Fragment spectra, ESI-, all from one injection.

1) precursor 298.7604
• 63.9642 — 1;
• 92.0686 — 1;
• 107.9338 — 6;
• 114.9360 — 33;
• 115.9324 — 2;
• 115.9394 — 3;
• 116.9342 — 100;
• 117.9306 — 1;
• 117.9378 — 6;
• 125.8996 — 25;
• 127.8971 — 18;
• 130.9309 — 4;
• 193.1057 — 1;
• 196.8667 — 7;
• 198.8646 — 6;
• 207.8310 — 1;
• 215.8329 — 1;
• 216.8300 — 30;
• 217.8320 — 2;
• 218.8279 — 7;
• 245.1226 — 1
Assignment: Likely inorganic or metal-containing ion. tR 8.3 min. Collision energy 77.

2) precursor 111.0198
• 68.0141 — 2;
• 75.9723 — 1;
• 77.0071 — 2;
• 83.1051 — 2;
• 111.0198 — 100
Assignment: Ion C4H3N2O2-, likely [M-H]- of C4H4N2O2; structure open. tR 8.3 min. Collision energy 77.

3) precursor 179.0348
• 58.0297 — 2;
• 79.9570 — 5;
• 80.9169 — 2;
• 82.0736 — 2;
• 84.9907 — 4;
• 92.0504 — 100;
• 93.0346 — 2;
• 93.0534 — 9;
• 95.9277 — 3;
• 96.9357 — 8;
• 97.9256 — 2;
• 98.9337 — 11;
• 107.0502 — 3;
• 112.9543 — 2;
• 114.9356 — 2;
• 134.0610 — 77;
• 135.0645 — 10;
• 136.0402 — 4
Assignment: Ion C9H7O4-, likely [M-H]- of C9H8O4; structure open. Much of the strong signal is not assigned to this ion. tR 8.3 min. Collision energy 77.

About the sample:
Mass spectrometer: Thermo Q Exactive Orbitrap
Preparation in this study: Cells quenched with liquid nitrogen, extracted with ice-cold methanol by freeze/thaw cycles, dried and resuspended. ZIC-pHILIC HILIC on Dionex 3000 with Q Exactive Orbitrap, positive/negative polarity switching, full scan.
Sample metadata: method: MS/MS negative mode; run type: pooled QC; material: Cultured cells; chromatography: HILIC; SeQuant ZIC-pHILIC (150 x 4.2 mm, 5 um)
Title: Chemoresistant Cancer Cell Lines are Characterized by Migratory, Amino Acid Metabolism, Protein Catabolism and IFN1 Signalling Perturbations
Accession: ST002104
